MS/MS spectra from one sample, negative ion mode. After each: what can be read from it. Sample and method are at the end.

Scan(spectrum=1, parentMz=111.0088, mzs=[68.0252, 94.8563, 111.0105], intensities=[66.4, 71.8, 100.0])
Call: Best ion formula, uncertain: C5H3O3-. This ion alone may not settle the call. The spectrum may be mixed. Eluted at 6.9 min. Energy setting: 30.

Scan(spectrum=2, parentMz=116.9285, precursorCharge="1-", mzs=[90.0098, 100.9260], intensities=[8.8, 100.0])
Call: Reads as inorganic or metal-containing ion. A better scan would help confirm this. Eluted at 6.9 min. Energy setting: 40.

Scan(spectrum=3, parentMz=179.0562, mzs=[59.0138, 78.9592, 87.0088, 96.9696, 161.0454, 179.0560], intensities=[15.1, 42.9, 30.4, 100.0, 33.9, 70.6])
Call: Best ion formula, uncertain: C6H11O6-. The spectrum may be mixed. Eluted at 6.8 min. Energy setting: 30.

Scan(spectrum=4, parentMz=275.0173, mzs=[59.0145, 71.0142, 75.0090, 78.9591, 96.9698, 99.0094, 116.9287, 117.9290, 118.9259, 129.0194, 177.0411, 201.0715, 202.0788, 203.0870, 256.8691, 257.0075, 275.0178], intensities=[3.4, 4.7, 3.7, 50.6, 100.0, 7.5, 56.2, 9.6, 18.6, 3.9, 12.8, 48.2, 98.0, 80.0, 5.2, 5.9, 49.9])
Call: Likely 6-phosphogluconic acid, O=C(O)C(O)C(O)C(O)C(O)COP(=O)(O)O (C6H13O10P, [M-H]-). Much of the strong signal is not assigned to this ion. Eluted at 6.9 min. Energy setting: 30.

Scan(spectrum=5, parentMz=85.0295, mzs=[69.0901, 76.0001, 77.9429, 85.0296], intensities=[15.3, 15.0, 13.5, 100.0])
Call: Best ion formula, uncertain: C4H5O2-. The spectrum may be mixed. Eluted at 6.8 min. Energy setting: 10.

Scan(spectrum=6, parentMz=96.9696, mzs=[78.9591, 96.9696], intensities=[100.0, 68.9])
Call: Reads as inorganic or metal-containing ion. Eluted at 6.9 min. Energy setting: 30.

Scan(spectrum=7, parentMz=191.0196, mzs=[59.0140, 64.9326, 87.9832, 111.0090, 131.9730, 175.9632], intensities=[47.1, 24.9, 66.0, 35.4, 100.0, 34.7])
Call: The ion is C6H7O7-. Much of the strong signal is not assigned to this ion. The spectrum may be mixed. Eluted at 6.9 min. Energy setting: 30.

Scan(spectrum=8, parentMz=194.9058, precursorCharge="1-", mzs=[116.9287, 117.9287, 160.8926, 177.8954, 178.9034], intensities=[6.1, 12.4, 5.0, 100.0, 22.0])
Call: Reads as inorganic or metal-containing ion. Eluted at 6.9 min. Energy setting: 40.

Scan(spectrum=9, parentMz=164.0715, mzs=[140.8172, 147.0453, 164.0722], intensities=[26.4, 40.1, 100.0], assignment=["", "C9H7O2- loss of NH3", "C9H10NO2- precursor"])
Call: C9H10NO2-; most likely C9H11NO2 as [M-H]-. No structure assigned. A better scan would help confirm this. Eluted at 6.9 min. Energy setting: 10.

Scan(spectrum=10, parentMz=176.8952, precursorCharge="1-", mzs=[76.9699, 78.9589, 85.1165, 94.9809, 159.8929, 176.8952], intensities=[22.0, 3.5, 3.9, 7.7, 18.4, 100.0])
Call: Reads as inorganic or metal-containing ion. Eluted at 6.9 min. Energy setting: 40.

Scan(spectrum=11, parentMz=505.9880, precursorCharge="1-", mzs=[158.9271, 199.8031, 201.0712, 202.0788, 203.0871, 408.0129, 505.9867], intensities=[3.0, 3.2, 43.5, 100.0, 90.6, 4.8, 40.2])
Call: Probably not a sample metabolite as such: copper adduct ion, CuC13H18N3O12Cl-. Eluted at 6.9 min. Energy setting: 10.

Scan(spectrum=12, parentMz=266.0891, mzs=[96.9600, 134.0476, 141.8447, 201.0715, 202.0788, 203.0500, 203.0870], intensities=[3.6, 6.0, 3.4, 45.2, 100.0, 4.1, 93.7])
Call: Best ion formula, uncertain: C10H12N5O4-. Much of the strong signal is not assigned to this ion. Eluted at 6.9 min. Energy setting: 50.

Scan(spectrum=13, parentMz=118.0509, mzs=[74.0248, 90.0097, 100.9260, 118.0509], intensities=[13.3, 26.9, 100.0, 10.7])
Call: The ion is C4H8NO3-. Eluted at 6.9 min. Energy setting: 25.

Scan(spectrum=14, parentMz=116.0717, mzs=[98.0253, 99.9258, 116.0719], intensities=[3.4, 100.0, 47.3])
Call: C5H10NO2-; most likely C5H11NO2 as [M-H]-. No structure assigned. Much of the strong signal is not assigned to this ion. Eluted at 6.8 min. Energy setting: 30.

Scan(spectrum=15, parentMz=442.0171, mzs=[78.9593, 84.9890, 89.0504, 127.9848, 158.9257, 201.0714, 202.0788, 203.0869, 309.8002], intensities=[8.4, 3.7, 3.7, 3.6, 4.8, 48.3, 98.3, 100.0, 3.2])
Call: Probably not a sample metabolite as such: copper adduct ion, CuC14H19O12-. Eluted at 6.9 min. Energy setting: 50.

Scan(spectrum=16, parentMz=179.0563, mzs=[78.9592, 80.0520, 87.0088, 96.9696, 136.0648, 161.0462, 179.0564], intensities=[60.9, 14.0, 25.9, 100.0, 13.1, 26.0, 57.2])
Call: Best ion formula, uncertain: C6H11O6-. The spectrum may be mixed. Eluted at 6.9 min. Energy setting: 30.

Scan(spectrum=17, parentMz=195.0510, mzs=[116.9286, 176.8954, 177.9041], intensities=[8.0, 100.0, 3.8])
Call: Best ion formula, uncertain: C6H11O7-. The spectrum may be mixed. Eluted at 6.9 min. Energy setting: 30.

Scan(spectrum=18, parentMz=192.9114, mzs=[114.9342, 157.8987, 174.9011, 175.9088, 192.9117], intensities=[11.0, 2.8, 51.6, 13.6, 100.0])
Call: Reads as inorganic or metal-containing ion. Eluted at 6.9 min. Energy setting: 40.

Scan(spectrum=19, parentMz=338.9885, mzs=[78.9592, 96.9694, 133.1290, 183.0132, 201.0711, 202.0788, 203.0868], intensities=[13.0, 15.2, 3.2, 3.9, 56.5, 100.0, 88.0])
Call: Best ion formula, uncertain: C6H13O12P2-. Much of the strong signal is not assigned to this ion. Eluted at 6.9 min. Energy setting: 50.

Scan(spectrum=20, parentMz=133.0142, mzs=[57.0571, 71.0139, 72.9933, 89.0244, 97.9320, 100.9340, 115.0039, 115.9208, 133.0146], intensities=[4.6, 53.8, 13.6, 9.6, 6.2, 9.4, 100.0, 16.5, 53.3], assignment=["", "C3H3O2- loss of CH2O3", "C2HO3- loss of C2H4O2", "C3H5O3- loss of CO2", "", "", "C4H3O4- loss of H2O", "", "C4H5O5- precursor"])
Call: The ion is C4H5O5-. A better scan would help confirm this. Eluted at 6.9 min. Energy setting: 40.

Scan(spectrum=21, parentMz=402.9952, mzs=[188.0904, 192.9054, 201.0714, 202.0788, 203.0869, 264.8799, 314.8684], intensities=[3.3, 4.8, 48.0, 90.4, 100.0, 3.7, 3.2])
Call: The ion is C9H13N2O12P2-. A better scan would help confirm this. Much of the strong signal is not assigned to this ion. Eluted at 6.9 min. Energy setting: 50.

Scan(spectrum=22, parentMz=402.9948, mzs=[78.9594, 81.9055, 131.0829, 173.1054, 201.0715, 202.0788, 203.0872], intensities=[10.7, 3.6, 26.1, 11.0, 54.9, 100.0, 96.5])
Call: The ion is C9H13N2O12P2-. A better scan would help confirm this. Much of the strong signal is not assigned to this ion. The spectrum may be mixed. Eluted at 6.8 min. Energy setting: 50.

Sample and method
Mass spectrometer: Thermo Orbitrap Exploris 120
Run type: pooled QC
This injection: material: Colon; chromatography: HILIC; Atlantis Premier BEH Z-HILIC Column (2.1 × 100 mm, 1.7 μm)
Dataset: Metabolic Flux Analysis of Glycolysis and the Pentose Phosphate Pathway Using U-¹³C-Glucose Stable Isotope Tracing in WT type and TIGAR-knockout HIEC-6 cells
